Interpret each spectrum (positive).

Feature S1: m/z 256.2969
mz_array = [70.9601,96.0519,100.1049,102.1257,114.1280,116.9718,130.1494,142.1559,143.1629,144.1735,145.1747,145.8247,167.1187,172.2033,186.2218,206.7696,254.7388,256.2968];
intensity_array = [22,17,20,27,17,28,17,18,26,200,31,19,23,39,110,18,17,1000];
ion = ["","","","","C7H16N+","","","","","C9H22N+","","","","","C12H28N+ (loss of C5H10)","","",""]
ID: The ion is C17H38N+. Class: Organonitrogen compounds. This scan alone may not settle the call. (p = 0.96). Retention time: 13.5 min.

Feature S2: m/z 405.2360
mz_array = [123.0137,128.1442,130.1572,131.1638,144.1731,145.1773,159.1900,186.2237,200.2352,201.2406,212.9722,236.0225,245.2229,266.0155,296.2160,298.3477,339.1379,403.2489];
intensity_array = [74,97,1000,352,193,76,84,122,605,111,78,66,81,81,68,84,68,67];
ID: Low-mass fragments fit 144.1731 C9H22N+, 128.1442 C8H18N+. Formula: undetermined. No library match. Retention time: 13.6 min.

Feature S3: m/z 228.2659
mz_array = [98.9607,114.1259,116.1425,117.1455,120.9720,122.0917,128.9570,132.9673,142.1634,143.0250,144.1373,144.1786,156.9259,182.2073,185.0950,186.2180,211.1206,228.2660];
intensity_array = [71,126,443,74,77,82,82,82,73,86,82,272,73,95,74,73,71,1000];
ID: Tentative composition C15H34N+. This scan alone may not settle the call. Retention time: 13.7 min.

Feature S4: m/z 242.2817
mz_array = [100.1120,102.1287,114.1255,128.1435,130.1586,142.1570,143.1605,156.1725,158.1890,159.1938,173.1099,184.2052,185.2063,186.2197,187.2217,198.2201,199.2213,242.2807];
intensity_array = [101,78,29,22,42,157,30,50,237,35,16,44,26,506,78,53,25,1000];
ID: Neutral losses: C4H8 to 186.2197. Low-mass fragments fit 158.1890 C10H24N+, 130.1586 C8H20N+, 100.1120 C6H14N+. Formula: undetermined. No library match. Retention time: 13.8 min.

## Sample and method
Source given for the study: environmental samples
Mass spectrometer: maXis
Preparation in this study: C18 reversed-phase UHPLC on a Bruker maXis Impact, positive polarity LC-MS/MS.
Study design: Bacteria isolated from several cave sites were profiled by untargeted LC-MS/MS metabolomics. Samples were run on multi-well plates together with blank and wash runs.
Material: bacterial isolate
Setting: cave
Title: Cave Bacteria Metabolic Profiling
